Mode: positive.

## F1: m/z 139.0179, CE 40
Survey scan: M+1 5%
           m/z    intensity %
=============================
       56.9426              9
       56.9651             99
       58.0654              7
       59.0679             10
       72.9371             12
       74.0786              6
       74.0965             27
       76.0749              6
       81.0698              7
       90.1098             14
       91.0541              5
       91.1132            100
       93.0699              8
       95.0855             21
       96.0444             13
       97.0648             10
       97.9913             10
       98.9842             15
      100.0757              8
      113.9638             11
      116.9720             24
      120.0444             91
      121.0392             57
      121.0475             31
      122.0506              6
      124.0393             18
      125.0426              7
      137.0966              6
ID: Unassigned. RT 5.7 min.

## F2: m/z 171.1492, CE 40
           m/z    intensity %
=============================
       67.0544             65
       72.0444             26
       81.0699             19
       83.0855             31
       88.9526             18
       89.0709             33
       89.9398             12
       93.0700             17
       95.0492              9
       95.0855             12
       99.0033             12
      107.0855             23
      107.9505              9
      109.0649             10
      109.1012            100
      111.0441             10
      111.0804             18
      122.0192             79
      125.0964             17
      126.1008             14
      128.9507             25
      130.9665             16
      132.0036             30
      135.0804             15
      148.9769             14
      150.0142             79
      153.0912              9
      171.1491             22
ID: Likely formula C9H18N2O ([M+H]+, ion C9H19N2O+). The spectrum may be mixed. RT 5.8 min.
Fragment ions: 67.0544 C5H7+; 72.0444 C3H6NO+; 81.0699 C6H9+; 83.0855 C6H11+; 89.0709 C3H9N2O+; 93.0700 C7H9+; 95.0855 C7H11+; 107.0855 C8H11+; 109.1012 C8H13+; 111.0804 C7H11O+; 125.0964 C8H13O+; 171.1491 precursor
Structure candidates for C9H18N2O [M+H]+, most likely first: 3-Cyclohexyl-1,1-dimethylurea, CN(C)C(=O)NC1CCCCC1 0.10; none of these 0.90

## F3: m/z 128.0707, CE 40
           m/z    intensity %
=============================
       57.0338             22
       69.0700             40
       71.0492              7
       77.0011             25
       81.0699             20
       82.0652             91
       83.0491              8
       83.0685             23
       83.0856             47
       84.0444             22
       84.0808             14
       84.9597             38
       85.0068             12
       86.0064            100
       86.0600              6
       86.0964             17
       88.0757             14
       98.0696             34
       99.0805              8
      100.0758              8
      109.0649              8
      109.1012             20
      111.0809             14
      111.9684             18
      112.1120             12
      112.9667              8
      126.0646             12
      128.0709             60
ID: Neutral losses: CH2O2 to 82.0652. Low-mass fragments fit 100.0758 C5H10NO+, 88.0757 C4H10NO+, 86.0600 C4H8NO+, 84.0808 C5H10N+, 84.0444 C4H6NO+, 83.0491 C5H7O+, 82.0652 C5H8N+, 81.0699 C6H9+, 71.0492 C4H7O+, 69.0700 C5H9+, 57.0338 C3H5O+. The spectrum may be mixed. RT 5.8 min.

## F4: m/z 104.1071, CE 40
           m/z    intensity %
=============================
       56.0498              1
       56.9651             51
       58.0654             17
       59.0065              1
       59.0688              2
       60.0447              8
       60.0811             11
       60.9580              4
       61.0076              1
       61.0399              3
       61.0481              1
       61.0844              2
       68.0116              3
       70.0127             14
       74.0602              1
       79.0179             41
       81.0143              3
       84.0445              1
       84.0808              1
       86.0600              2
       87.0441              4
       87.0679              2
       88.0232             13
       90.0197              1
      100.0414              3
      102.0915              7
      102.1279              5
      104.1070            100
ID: Neutral losses: C2H6O to 58.0654. Low-mass fragments fit 102.0915 C5H12NO+, 60.0811 C3H10N+, 60.0447 C2H6NO+, 58.0654 C3H8N+. The spectrum may be mixed. RT 5.8 min.

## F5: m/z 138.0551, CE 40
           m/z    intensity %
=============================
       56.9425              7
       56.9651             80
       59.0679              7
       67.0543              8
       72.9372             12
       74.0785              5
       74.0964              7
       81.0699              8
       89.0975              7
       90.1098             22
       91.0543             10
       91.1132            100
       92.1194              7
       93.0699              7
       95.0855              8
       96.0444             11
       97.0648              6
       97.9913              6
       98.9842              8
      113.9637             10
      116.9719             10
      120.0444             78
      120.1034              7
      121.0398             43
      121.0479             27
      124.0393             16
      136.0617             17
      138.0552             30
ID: Neutral losses: H2O to 120.0444. Low-mass fragments fit 124.0393 C6H6NO2+, 96.0444 C5H6NO+, 91.0543 C7H7+, 67.0543 C5H7+. The spectrum may be mixed. RT 5.8 min.

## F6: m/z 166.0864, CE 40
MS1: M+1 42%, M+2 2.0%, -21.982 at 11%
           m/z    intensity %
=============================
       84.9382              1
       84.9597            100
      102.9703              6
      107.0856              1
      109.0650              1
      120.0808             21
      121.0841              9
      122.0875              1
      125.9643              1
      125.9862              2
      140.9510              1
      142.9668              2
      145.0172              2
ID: Neutral losses: CH2O2 to 120.0808. Low-mass fragments fit 120.0808 C8H10N+. RT 5.8 min.

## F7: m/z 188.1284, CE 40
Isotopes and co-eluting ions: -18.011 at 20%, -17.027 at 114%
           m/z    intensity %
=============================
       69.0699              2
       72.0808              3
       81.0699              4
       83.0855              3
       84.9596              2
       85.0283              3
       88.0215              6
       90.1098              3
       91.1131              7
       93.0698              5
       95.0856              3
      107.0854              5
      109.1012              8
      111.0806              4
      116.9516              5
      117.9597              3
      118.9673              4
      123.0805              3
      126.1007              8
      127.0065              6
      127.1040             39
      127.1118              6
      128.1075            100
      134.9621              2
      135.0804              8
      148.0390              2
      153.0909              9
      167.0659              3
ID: Neutral losses: C2H4O2 to 128.1075. Low-mass fragments fit 128.1075 C7H14NO+, 127.1118 C8H15O+, 109.1012 C8H13+. RT 5.8 min.

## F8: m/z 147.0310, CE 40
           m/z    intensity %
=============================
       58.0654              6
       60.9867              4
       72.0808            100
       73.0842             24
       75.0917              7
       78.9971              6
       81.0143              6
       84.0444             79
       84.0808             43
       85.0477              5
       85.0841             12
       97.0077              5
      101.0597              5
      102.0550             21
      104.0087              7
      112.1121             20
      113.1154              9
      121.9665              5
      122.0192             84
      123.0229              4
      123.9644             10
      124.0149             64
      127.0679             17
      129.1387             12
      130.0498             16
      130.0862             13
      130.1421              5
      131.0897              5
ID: Low-mass fragments fit 84.0444 C4H6NO+, 58.0654 C3H8N+. The spectrum may be mixed. RT 5.8 min.

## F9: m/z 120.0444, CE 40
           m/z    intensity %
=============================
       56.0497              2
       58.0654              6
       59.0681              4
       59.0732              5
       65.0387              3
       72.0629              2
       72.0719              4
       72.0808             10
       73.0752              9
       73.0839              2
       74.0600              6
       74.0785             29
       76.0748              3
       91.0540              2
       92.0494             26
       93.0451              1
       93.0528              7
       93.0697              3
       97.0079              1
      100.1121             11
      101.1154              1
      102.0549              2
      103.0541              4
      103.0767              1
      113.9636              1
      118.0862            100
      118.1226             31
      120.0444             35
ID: Low-mass fragments fit 92.0494 C6H6N+, 58.0654 C3H8N+. The spectrum may be mixed. RT 5.7 min.

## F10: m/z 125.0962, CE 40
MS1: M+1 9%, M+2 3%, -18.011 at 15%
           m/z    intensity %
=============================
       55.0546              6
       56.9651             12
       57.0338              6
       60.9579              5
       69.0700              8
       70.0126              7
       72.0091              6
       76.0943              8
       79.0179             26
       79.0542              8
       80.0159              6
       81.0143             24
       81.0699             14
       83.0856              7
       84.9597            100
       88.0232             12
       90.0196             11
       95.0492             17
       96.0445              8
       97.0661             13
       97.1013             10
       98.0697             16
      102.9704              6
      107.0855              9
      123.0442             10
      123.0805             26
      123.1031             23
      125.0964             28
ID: Likely formula C8H12O ([M+H]+, ion C8H13O+). Much of the strong signal is not assigned to this ion. RT 5.8 min.

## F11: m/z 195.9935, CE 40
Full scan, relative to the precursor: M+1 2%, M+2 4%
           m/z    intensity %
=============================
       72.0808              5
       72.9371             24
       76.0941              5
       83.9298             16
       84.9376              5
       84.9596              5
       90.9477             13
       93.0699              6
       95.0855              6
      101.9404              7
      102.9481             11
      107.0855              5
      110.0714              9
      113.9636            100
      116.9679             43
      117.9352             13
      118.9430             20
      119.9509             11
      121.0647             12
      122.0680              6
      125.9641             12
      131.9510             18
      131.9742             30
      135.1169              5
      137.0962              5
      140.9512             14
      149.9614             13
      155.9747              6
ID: Likely inorganic or metal-containing ion. RT 5.7 min.

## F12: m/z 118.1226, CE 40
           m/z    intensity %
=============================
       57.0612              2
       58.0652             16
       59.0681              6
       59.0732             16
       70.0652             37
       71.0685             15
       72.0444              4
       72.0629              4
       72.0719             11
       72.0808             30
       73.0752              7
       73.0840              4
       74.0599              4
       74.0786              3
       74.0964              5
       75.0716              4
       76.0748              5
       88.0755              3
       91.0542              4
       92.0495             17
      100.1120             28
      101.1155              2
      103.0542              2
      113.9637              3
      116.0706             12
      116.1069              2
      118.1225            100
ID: Tentatively N,N-Diethylethanolamine, CCN(CC)CCO (C6H15NO, [M+H]+). Class: Organonitrogen compounds. The spectrum may be mixed. RT 5.7 min.
Fragment ions: 58.0652 C3H8N+; 70.0652 C4H8N+; 72.0808 C4H10N+; 74.0599 C3H8NO+; 74.0964 C4H12N+; 76.0748 C3H10NO+; 88.0755 C4H10NO+; 100.1120 C6H14N+; 118.1225 precursor
Structure candidates for C6H15NO [M+H]+, most likely first: N,N-Diethylethanolamine, CCN(CC)CCO 0.61; none of these 0.39

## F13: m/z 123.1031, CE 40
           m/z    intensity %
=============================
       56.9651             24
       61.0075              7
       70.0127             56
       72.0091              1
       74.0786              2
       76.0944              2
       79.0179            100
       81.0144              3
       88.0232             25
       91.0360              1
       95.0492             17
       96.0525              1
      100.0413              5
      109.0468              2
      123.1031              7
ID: Unknown. The spectrum may be mixed. RT 5.8 min.

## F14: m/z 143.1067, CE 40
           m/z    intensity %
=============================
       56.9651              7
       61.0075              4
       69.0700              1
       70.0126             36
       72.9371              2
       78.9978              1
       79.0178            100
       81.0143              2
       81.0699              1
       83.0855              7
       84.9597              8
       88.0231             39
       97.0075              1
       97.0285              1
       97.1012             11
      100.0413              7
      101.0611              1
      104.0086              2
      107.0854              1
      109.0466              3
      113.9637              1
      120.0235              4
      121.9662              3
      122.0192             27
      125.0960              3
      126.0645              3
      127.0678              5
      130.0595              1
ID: Likely formula C8H14O2 ([M+H]+, ion C8H15O2+). Much of the strong signal is not assigned to this ion. The spectrum may be mixed. RT 5.8 min.

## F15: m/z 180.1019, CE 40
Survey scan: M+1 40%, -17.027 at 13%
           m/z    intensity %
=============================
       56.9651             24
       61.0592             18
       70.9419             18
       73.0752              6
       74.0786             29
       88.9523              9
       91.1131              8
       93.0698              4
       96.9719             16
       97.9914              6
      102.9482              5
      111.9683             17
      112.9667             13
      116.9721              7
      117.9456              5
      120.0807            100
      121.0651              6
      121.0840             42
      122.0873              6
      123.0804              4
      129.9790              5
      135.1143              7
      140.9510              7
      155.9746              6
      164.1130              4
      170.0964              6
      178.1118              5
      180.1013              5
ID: Neutral losses: C2H4O2 to 120.0807. Low-mass fragments fit 121.0651 C8H9O+, 120.0807 C8H10N+. RT 5.8 min.

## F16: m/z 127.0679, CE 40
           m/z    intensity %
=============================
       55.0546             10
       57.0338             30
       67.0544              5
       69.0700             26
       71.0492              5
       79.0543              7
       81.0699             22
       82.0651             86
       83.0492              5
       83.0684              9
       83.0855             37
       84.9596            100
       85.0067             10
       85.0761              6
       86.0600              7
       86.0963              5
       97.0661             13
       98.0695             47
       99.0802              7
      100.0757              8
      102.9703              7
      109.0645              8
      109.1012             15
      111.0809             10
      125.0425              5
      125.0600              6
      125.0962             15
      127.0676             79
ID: Unknown. The spectrum may be mixed. RT 5.8 min.

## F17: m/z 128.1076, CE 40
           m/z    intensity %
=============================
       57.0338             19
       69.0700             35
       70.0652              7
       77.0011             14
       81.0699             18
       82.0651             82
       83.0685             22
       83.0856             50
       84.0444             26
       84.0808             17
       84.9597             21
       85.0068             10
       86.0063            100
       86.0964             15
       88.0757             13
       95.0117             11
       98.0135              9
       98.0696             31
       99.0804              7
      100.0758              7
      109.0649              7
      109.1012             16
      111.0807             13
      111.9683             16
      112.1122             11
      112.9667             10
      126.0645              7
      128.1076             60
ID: Neutral losses: CH3NO to 83.0856, C2H6O to 82.0651. Low-mass fragments fit 112.1122 C7H14N+, 111.0807 C7H11O+, 100.0758 C5H10NO+, 99.0804 C6H11O+, 88.0757 C4H10NO+, 86.0964 C5H12N+, 84.0808 C5H10N+, 84.0444 C4H6NO+, 83.0856 C6H11+, 82.0651 C5H8N+, 81.0699 C6H9+, 70.0652 C4H8N+, 69.0700 C5H9+, 57.0338 C3H5O+. The spectrum may be mixed. RT 5.8 min.

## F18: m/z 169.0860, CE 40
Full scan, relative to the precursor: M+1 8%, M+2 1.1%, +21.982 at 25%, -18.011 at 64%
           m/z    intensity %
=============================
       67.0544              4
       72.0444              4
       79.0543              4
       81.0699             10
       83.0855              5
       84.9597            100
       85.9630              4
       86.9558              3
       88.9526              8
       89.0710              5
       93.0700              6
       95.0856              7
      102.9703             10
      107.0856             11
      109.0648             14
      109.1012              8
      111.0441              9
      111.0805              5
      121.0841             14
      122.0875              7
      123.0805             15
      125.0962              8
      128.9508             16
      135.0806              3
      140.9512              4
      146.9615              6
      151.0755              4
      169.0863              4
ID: Likely formula C9H12O3 ([M+H]+, ion C9H13O3+). Much of the strong signal is not assigned to this ion. RT 5.8 min.

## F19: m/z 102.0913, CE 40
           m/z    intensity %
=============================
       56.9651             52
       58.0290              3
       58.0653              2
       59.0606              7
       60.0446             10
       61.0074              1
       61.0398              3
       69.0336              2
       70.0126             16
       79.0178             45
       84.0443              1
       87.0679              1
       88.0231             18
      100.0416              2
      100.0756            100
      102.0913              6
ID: The ion is C5H12NO+. Much of the strong signal is not assigned to this ion. The spectrum may be mixed. RT 5.8 min.

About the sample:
Source: Caenorhabditis elegans
Run details: treatment: heat shock; extract: Unfractionated; method: positive mode
Study: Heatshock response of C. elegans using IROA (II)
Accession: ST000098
